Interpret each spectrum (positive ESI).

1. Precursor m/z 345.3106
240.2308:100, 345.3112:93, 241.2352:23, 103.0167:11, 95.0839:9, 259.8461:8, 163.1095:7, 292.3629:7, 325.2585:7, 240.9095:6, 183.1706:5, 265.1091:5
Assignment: Ranked ion formulas (unconfirmed): C19H41N2O3+, score 0.15. Elutes at 4.6 min.

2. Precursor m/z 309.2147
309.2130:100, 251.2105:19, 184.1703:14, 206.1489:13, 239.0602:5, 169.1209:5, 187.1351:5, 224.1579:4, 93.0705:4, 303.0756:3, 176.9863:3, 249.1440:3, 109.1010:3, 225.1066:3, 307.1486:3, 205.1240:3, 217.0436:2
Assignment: [M+Na]+ of C15H30N2O3; best candidate, uncertain: carboxymethyl-dimethyl-[3-(octanoylamino)propyl]azanium, CCCCCCCC(=O)NCCC[N+](C)(C)CC(=O)[O-]. Estimated probability 0.67. Elutes at 3.4 min.
Peak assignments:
  309.2130 C15H30N2NaO3+ precursor
  249.1440 C13H22NaO3+
  187.1351 C13H17N+•
  184.1703 C11H22NO+
  109.1010 C8H13+
  93.0705 C7H9+
Possible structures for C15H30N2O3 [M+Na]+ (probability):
  carboxymethyl-dimethyl-[3-(octanoylamino)propyl]azanium, CCCCCCCC(=O)NCCC[N+](C)(C)CC(=O)[O-], p=0.67
  not listed, p=0.33

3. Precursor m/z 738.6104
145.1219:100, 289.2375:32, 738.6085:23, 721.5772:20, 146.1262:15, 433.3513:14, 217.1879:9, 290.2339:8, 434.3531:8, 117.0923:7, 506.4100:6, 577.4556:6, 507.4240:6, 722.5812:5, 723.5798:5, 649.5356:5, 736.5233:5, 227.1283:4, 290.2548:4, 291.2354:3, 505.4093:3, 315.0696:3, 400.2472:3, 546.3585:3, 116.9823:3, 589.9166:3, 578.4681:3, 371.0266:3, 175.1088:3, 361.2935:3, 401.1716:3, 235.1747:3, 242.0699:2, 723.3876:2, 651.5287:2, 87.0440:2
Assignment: Ion formula probably C40H84NO10+. Estimated probability 0.53. Elutes at 8.1 min.
Peak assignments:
  738.6085 C40H84NO10+ precursor
  721.5772 C40H81O10+
  649.5356 C40H73O6+
  507.4240 C28H59O7+
  433.3513 C24H49O6+
  290.2339 C15H32NO4+
  289.2375 C16H33O4+
  145.1219 C8H17O2+
Possible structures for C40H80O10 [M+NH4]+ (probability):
  1,6,11,16,21,26,31,36,41,46-decaoxacyclopentacontane, C1CCOCCCCOCCCCOCCCCOCCCCOCCCCOCCCCOCCCCOCCCCOCCCCOC1, p=0.48
  not listed, p=0.52

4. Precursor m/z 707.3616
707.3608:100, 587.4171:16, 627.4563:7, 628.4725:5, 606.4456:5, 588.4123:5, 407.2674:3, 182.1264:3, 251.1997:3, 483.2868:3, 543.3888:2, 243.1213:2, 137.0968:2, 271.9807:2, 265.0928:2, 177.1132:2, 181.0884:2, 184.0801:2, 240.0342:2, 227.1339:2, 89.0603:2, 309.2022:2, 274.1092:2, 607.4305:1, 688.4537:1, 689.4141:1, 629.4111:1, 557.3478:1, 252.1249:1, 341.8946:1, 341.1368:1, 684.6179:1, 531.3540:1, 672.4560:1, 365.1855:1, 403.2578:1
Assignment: Low-mass fragments fit 137.0968 C9H13O+, 89.0603 C4H9O2+. Elutes at 6.3 min.

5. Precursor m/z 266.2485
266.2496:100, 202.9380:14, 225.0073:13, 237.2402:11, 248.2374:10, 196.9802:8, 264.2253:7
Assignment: Ion formula C17H32NO+; adduct and structure open. This scan alone may not settle the call. Elutes at 4.7 min.

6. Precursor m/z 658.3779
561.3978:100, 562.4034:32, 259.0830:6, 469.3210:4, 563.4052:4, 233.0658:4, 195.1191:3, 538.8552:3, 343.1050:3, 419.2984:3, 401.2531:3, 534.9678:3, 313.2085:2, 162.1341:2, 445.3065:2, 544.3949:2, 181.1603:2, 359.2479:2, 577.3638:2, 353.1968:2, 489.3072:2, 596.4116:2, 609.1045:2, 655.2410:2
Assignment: Ion formula probably C28H61NNaO12S+. Another ion of the same compound would help confirm this. Estimated probability 0.80. Elutes at 6.2 min.
Peak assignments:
  561.3978 C28H58NaO9+
  469.3210 C23H49O7S+

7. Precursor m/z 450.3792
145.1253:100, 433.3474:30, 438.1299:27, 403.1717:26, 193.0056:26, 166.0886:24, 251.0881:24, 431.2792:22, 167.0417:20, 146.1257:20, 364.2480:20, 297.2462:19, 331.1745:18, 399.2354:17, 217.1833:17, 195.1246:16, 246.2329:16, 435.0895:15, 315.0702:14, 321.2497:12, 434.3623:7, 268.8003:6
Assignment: Ion formula probably C24H52NO6+. This scan alone may not settle the call. Much of the strong signal is not assigned to this ion. Elutes at 6.3 min.

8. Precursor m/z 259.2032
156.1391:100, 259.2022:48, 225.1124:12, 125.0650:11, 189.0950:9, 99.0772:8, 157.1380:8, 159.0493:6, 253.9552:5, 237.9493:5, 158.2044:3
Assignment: Likely formula C13H26N2O3 ([M+H]+, ion C13H27N2O3+). This scan alone may not settle the call. Estimated probability 0.77. Elutes at 2.3 min.
Peak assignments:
  259.2022 C13H27N2O3+ precursor
  156.1391 C9H18NO+

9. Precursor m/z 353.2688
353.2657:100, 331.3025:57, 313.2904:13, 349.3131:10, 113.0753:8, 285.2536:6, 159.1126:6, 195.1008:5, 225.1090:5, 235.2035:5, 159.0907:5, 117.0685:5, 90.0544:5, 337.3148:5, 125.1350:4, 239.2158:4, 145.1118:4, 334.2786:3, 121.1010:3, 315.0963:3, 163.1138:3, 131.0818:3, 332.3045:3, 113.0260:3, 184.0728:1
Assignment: Ion formula probably C19H38NaO4+. Another ion of the same compound would help confirm this. Elutes at 7.1 min.

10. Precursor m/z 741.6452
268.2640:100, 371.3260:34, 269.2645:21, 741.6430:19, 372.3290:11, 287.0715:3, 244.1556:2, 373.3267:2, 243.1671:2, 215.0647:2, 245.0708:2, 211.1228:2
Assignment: Ion formula probably C42H85N4O6+. Estimated probability 0.81. Elutes at 5.3 min.
Peak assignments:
  741.6430 C42H85N4O6+ precursor
  371.3260 C21H43N2O3+
  268.2640 C17H34NO+
Possible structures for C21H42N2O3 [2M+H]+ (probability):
  Myristamidopropyl betaine, CCCCCCCCCCCCCC(=O)NCCC[N+](C)(C)CC(=O)[O-], p=0.30
  not listed, p=0.70

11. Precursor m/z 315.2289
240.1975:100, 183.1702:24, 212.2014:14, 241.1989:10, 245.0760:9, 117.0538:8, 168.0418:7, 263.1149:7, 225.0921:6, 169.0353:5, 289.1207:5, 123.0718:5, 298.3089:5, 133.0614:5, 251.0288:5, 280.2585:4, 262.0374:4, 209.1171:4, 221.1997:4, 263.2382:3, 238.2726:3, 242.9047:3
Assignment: Ion formula probably C16H31N2O4+. This scan alone may not settle the call. Elutes at 5.2 min.

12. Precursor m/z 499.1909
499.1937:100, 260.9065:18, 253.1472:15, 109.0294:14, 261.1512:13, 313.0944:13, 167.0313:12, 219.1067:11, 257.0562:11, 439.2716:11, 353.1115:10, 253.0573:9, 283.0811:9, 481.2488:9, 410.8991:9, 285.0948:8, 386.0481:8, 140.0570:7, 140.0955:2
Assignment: Ion formula probably C25H32NaO9+. Another ion of the same compound would help confirm this. Elutes at 2.9 min.

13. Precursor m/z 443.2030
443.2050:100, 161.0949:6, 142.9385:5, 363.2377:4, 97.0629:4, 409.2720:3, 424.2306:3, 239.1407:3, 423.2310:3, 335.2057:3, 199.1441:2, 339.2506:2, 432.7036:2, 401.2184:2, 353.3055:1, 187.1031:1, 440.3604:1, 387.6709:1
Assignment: Ion formula probably C23H32NaO7+. Elutes at 6.0 min.

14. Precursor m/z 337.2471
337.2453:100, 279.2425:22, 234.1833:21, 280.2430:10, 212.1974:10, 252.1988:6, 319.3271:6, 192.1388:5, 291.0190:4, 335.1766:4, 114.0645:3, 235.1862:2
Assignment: Ion formula probably C17H34N2NaO3+. Another ion of the same compound would help confirm this. Elutes at 4.1 min.

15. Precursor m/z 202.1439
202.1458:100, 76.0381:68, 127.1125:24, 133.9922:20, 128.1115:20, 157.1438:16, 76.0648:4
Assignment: Neutral losses: C2H5NO2 to 127.1125. Low-mass fragments fit 127.1125 C8H15O+, 76.0381 C2H6NO2+. Ranked ion formulas (unconfirmed): C10H20NO3+, score 0.31. Elutes at 3.9 min.

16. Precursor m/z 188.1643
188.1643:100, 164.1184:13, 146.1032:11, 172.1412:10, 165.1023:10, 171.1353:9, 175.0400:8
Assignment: Ion formula probably C10H22NO2+. Elutes at 3.8 min.

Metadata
Species: Homo sapiens
MS platform: maXis
Preparation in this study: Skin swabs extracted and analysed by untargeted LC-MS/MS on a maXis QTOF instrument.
Sample: clinical group: psoriasis; material: skin swab
Title: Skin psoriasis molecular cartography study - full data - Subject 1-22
Keywords: Skin, Psoriasis
Repository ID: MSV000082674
